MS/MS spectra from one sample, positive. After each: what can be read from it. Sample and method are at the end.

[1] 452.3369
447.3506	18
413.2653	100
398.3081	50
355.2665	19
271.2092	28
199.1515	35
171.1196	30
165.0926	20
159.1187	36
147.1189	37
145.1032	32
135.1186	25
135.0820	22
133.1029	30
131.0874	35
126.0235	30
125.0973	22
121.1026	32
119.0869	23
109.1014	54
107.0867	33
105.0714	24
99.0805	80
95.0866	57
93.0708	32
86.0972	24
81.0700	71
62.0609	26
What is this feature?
Ion formula C26H46NO5+; adduct and structure open. A better scan would help confirm this. Observed at 230 s.

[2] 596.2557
480.2786	12
464.2703	7
463.2709	36
462.2676	100	C22H40NO9+ (C4H6OS2 lost)
338.2556	20
337.2521	70	C24H33O+
320.2451	11
319.2416	37	C24H31+
241.1952	8	C18H25+
227.1783	11	C17H23+
227.1432	27	C16H19O+
225.1638	7	C17H21+
213.1639	15	C16H21+
211.1485	8	C16H19+
209.1327	30	C16H17+
208.0640	23	C7H14NO4S+
199.1485	16	C15H19+
185.1327	8	C14H17+
159.1169	15	C12H15+
157.1011	6	C12H13+
147.1170	6	C11H15+
145.1013	7	C11H13+
133.1014	6	C10H13+
126.0221	82	C2H8NO3S+
119.0856	6	C9H11+
107.0856	8	C8H11+
105.0700	6	C8H9+
81.0701	6	C6H9+
What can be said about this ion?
[M+H]+ of C26H45NO10S2; a weak lead is 3-Sulfocholyltaurine, CC(CCC(=O)NCCS(=O)(=O)O)C1CCC2C3C(O)CC4CC(OS(=O)(=O)O)CCC4(C)C3CC(O)C12C or something close to it. Estimated probability 0.52. Observed at 232 s.
Candidates for C26H45NO10S2 [M+H]+, with the chance of each: 3-Sulfocholyltaurine, CC(CCC(=O)NCCS(=O)(=O)O)C1CCC2C3C(O)CC4CC(OS(=O)(=O)O)CCC4(C)C3CC(O)C12C: 40%; CC(CCC(=O)NCCS(=O)(=O)O)C1CCC2C3C(OS(=O)(=O)O)CC4CC(O)CCC4(C)C3CC(O)C12C: 13%; CC(CCC(=O)NCCS(=O)(=O)O)C1CCC2C3C(OS(=O)(=O)O)C(O)C4CC(O)CCC4(C)C3CCC12C: 6%; none of these: 41%

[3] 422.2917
405.2651	24	C24H37O5+ (NH3 lost)
389.2668	14
388.2566	26
387.2531	86	C24H35O4+ (H2O + NH3 lost)
371.2576	32
370.2464	28
369.2425	89	C24H33O3+ (2 H2O + NH3 lost)
353.2469	21
352.2348	24
351.2319	100	C24H31O2+ (H9NO3 lost)
333.2204	20	C24H29O+ (H11NO4 lost)
324.2401	13
323.2361	36	C23H31O+ (CH9NO4 lost)
305.2310	16	C16H33O5+ (C8H7N lost)
229.1625	11
225.1678	10
209.1328	11	C16H17+
159.1171	12	C12H15+
145.1031	13
133.1018	11	C10H13+
126.0223	15
121.1027	10
119.0869	10
109.1025	12
107.0855	16	C8H11+
95.0855	16	C7H11+
93.0698	12	C7H9+
81.0707	11	C6H9+
What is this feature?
[M+NH4]+ of C24H36O5; a weak lead is 3a-7,12-diketo-cholanic-acid, CC(CCC(=O)O)C1CCC2C3C(=O)CC4CC(O)CCC4(C)C3CC(=O)C12C or something close to it. Estimated probability 0.65. Observed at 233 s.
Candidates for C24H36O5 [M+NH4]+, with the chance of each: 3a-7,12-diketo-cholanic-acid, CC(CCC(=O)O)C1CCC2C3C(=O)CC4CC(O)CCC4(C)C3CC(=O)C12C: 34%; 3alpha-Hydroxy-1,7-dioxo-5beta-cholan-24-oic Acid, CC(CCC(=O)O)C1CCC2C3C(=O)CC4CC(O)CC(=O)C4(C)C3CCC12C: 5%; CC(CCC(=O)O)C1CCC2C3CC(=O)C4CC(=O)CCC4(C)C3CC(O)C12C: 3%; none of these: 58%

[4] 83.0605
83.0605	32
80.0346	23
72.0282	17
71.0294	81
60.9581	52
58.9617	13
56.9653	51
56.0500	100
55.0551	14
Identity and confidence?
Ion formula C4H7N2+; adduct and structure open. A better scan would help confirm this. Much of the strong signal is not assigned to this ion. Observed at 234 s.

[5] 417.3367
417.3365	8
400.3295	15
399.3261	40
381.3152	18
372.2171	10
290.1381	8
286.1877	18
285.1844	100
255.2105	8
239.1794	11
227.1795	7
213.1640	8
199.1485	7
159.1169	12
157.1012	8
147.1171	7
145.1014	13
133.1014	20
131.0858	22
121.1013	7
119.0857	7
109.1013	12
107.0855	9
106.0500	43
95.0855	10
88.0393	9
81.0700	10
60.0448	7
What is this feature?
Likely formula C27H48O5 ([M+H-2H2O]+, ion C27H45O3+). Much of the strong signal is not assigned to this ion. Observed at 234 s.

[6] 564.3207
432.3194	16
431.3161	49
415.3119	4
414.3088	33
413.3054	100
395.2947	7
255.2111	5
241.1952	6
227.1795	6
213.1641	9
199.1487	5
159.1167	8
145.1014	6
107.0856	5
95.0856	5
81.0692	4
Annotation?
Likely formula C27H46O9S ([M+NH4]+, ion C27H50NO9S+). Observed at 235 s.

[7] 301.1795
301.1837	26	precursor
256.1816	11
255.2143	26
255.1781	42
243.1494	13
193.1229	14	C12H17O2+ (C7H8O lost)
180.1020	76
173.1325	32	C13H17+ (C6H8O3 lost)
159.1169	15	C12H15+ (C7H10O3 lost)
147.1171	25	C11H15+ (C8H10O3 lost)
145.1014	16	C11H13+ (C8H12O3 lost)
143.0875	11
137.0602	11	C8H9O2+ (C11H16O lost)
133.1013	31	C10H13+ (C9H12O3 lost)
133.0650	21	C9H9O+ (C10H16O2 lost)
132.0657	100
131.0859	26	C10H11+ (C9H14O3 lost)
124.0759	18
123.1170	15	C9H15+ (C10H10O3 lost)
121.1012	15	C9H13+ (C10H12O3 lost)
117.0698	14	C9H9+ (C10H16O3 lost)
109.1013	44	C8H13+ (C11H12O3 lost)
107.0856	18	C8H11+ (C11H14O3 lost)
105.0700	11	C8H9+ (C11H16O3 lost)
95.0856	21	C7H11+
93.0699	12	C7H9+
81.0701	17	C6H9+
72.0446	14
What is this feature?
Tentative composition C19H25O3+. This ion alone may not settle the call. Estimated probability 0.72. Observed at 236 s.

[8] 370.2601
353.2476	100
335.2336	21
318.2136	25
317.2166	87
299.1995	30	C20H27O2+ (H9NO3 lost)
289.2158	21	C19H29O2+ (CH7NO3 lost)
274.0528	21
271.2051	55	C19H27O+ (CH9NO4 lost)
253.1947	43	C19H25+ (CH11NO5 lost)
247.1692	26
228.0479	90
211.1484	51
201.1642	32	C15H21+ (C5H15NO5 lost)
197.1329	24	C15H17+ (C5H19NO5 lost)
159.1169	33	C12H15+
157.1013	28	C12H13+
155.0855	18	C12H11+
147.1170	18	C11H15+
145.1014	24	C11H13+
133.1013	26	C10H13+
123.1170	41	C9H15+
121.1014	25	C9H13+
119.0858	18	C9H11+
116.0707	21
107.0856	22	C8H11+
95.0855	23	C7H11+
93.0700	24	C7H9+
81.0701	28	C6H9+
What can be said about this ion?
Ion formula C20H36NO5+; adduct and structure open. Estimated probability 0.93. Observed at 238 s.

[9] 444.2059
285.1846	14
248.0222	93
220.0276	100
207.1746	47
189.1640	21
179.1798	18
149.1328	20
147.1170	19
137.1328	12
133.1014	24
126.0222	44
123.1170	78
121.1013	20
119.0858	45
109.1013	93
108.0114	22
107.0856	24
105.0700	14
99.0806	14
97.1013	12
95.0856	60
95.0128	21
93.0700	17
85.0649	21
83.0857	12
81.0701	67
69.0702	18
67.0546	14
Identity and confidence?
Candidate ion formulas, none certain: C21H34NO7S+ (100% of fragment height). Top candidate: [M+H]+ of C21H33NO7S. Under C21H34NO7S+: peaks explained: 285.1846 C19H25O2+, 248.0222 C8H10NO6S+, 220.0276 C7H10NO5S+, 207.1746 C14H23O+, 189.1640 C14H21+, 179.1798 C13H23+, 149.1328 C11H17+, 147.1170 C11H15+, 137.1328 C10H17+, 133.1014 C10H13+, 126.0222 C2H8NO3S+, 123.1170 C9H15+, 121.1013 C9H13+, 119.0858 C9H11+, 109.1013 C8H13+, 108.0114 C2H6NO2S+, 107.0856 C8H11+, 105.0700 C8H9+, 99.0806 C6H11O+, 97.1013 C7H13+, 95.0856 C7H11+, 95.0128 C5H3O2+, 93.0700 C7H9+, 85.0649 C5H9O+, 83.0857 C6H11+, 81.0701 C6H9+, 69.0702 C5H9+, 67.0546 C5H7+. Observed at 238 s.

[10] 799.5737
374.2771	11
373.2737	42	C24H37O3+
356.2664	27
355.2632	100	C24H35O2+
337.2521	12	C24H33O+
319.2413	5	C24H31+
247.1690	6	C16H23O2+
245.1533	4	C16H21O2+
213.1639	6	C16H21+
211.1482	4	C16H19+
199.1484	5	C15H19+
161.1325	6	C12H17+
159.1169	11	C12H15+
147.1170	7	C11H15+
145.1013	5	C11H13+
107.0855	5	C8H11+
What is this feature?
Tentative composition C48H79O9+. This ion alone may not settle the call. Estimated probability 0.79. Observed at 239 s.

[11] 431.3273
414.3087	27
413.3055	78
395.2945	23
355.2630	27	C24H35O2+ (C2H8N2O lost)
286.1878	19
285.1843	100	C19H25O2+ (C7H18N2O lost)
271.2051	17	C19H27O+ (C7H16N2O2 lost)
255.2107	24	C19H27+ (C7H16N2O3 lost)
213.1639	18	C16H21+
199.1484	16	C15H19+
173.1326	16	C13H17+
161.1324	22	C12H17+
159.1167	33	C12H15+
147.1170	26	C11H15+
145.1013	29	C11H13+
135.1171	16	C10H15+
134.0272	16
133.1014	31	C10H13+
131.0857	31	C10H11+
121.1013	18	C9H13+
120.0656	58	C4H10NO3+
119.0857	32	C9H11+
109.1013	20	C8H13+
107.0856	29	C8H11+
105.0699	16	C8H9+
102.0550	33	C4H8NO2+
95.0855	29	C7H11+
81.0700	23	C6H9+
What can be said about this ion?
Tentative composition C26H43N2O3+. This ion alone may not settle the call. Estimated probability 0.87. Observed at 240 s.

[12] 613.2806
516.3002	7	C26H46NO7S+ (H3NO3S lost)
499.2897	5
498.2898	18	C23H48NO6S2+ (C3HNO4 lost)
481.2807	12
480.2784	33	C22H42NO10+ (C4H7NS2 lost)
464.2676	7
463.2709	37
462.2678	100	C22H40NO9+ (C4H9NOS2 lost)
355.2710	4
338.2553	12
337.2521	49
320.2463	7
319.2416	27
241.1989	4	C15H29S+
227.1832	7	C14H27S+
227.1436	19	C16H19O+
213.1643	9	C16H21+
210.1361	5
209.1331	15
208.0639	14	C7H14NO4S+
199.1483	8	C15H19+
159.1169	9	C12H15+
145.1032	4
126.0221	46	C2H8NO3S+
107.0857	5	C8H11+
85.0657	4	C5H9O+
Which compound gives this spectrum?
[M+NH4]+ of C26H45NO10S2; a weak lead is 3-Sulfocholyltaurine, CC(CCC(=O)NCCS(=O)(=O)O)C1CCC2C3C(O)CC4CC(OS(=O)(=O)O)CCC4(C)C3CC(O)C12C or something close to it. Likely class: Steroids and steroid derivatives. Estimated probability 0.52. Observed at 241 s.
Candidates for C26H45NO10S2 [M+NH4]+, with the chance of each: 3-Sulfocholyltaurine, CC(CCC(=O)NCCS(=O)(=O)O)C1CCC2C3C(O)CC4CC(OS(=O)(=O)O)CCC4(C)C3CC(O)C12C: 28%; CC(CCC(=O)NCCS(=O)(=O)O)C1CCC2C3C(OS(=O)(=O)O)CC4CC(O)CCC4(C)C3CC(O)C12C: 14%; CC(CCC(=O)NCCS(=O)(=O)O)C1CCC2C3C(O)CC4CC(O)CCC4(C)C3CC(OS(=O)(=O)O)C12C (in silico): 3%; none of these: 55%

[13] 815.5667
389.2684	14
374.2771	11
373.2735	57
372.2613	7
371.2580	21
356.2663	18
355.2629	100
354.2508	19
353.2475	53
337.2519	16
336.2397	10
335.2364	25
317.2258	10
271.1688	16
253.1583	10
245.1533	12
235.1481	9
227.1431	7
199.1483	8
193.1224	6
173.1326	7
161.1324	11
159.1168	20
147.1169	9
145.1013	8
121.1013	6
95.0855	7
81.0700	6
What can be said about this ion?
By mass alone: 173.1326 C13H17+, 161.1324 C12H17+, 159.1168 C12H15+, 147.1169 C11H15+, 145.1013 C11H13+, 121.1013 C9H13+, 95.0855 C7H11+, 81.0700 C6H9+. Observed at 242 s.

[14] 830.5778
425.3088	4
424.3057	16	C24H42NO5+
407.2792	8	C24H39O5+
390.2719	14
389.2686	56	C24H37O4+
372.2613	10
371.2581	40	C24H35O3+
354.2508	25
353.2475	100	C24H33O2+
336.2398	10
335.2364	39	C24H31O+
317.2259	13	C24H29+
297.1841	4	C20H25O2+
272.1718	4
271.1687	25	C18H23O2+
253.1584	12	C18H21O+
245.1533	14	C16H21O2+
235.1480	7	C18H19+
227.1430	5	C16H19O+
Identity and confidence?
Tentatively 3-alpha-7-beta-12-keto, CC(CCC(=O)O)C1CCC2C3C(O)CC4CC(O)CCC4(C)C3CC(=O)C12C (C24H38O5, [2M+NH4]+). This ion alone may not settle the call. Estimated probability 0.52. Observed at 243 s.

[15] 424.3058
390.2725	8
389.2686	25	C24H37O4+ (H2O + NH3 lost)
372.2617	11
371.2581	39	C24H35O3+ (2 H2O + NH3 lost)
354.2509	32
353.2476	100	C24H33O2+ (H9NO3 lost)
336.2399	15
335.2365	47	C24H31O+ (H11NO4 lost)
318.2292	6
317.2260	19
311.2002	5	C21H27O2+ (C3H15NO3 lost)
297.1843	7
285.1841	6
272.1722	6
271.1689	29
253.1584	18
245.1534	18
235.1481	14
227.1431	9	C16H19O+ (C8H23NO4 lost)
225.1638	6	C17H21+ (C7H21NO5 lost)
209.1328	8	C16H17+
199.1487	5	C15H19+
157.1012	4	C12H13+
145.1013	6	C11H13+
143.0858	5	C11H11+
95.0855	6	C7H11+
Best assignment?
Tentatively 7-Ketodeoxycholic acid, CC(CCC(=O)O)C1CCC2C3C(=O)CC4CC(O)CCC4(C)C3CC(O)C12C (C24H38O5, [M+NH4]+). Estimated probability 0.67. Observed at 243 s.
Candidates for C24H38O5 [M+NH4]+, with the chance of each: 7-Ketodeoxycholic acid, CC(CCC(=O)O)C1CCC2C3C(=O)CC4CC(O)CCC4(C)C3CC(O)C12C: 67%; none of these: 33%

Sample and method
Organism: Mus musculus
Acquired on: Q-Exactive
Preparation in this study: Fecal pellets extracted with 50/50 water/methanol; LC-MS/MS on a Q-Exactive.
Setting: In chamber
Treatment: intermittent hypoxia (IHH)
Cage: 10
Time: collection 2
Genotype: LDLR knockout
Latitude and longitude as deposited: 32.84 N, 117.26 W
Medium: high-fat diet
Dose: 4 weeks
Material: feces
Extract: 50/50 water/methanol
Project: Mouse Fecal Metabolites
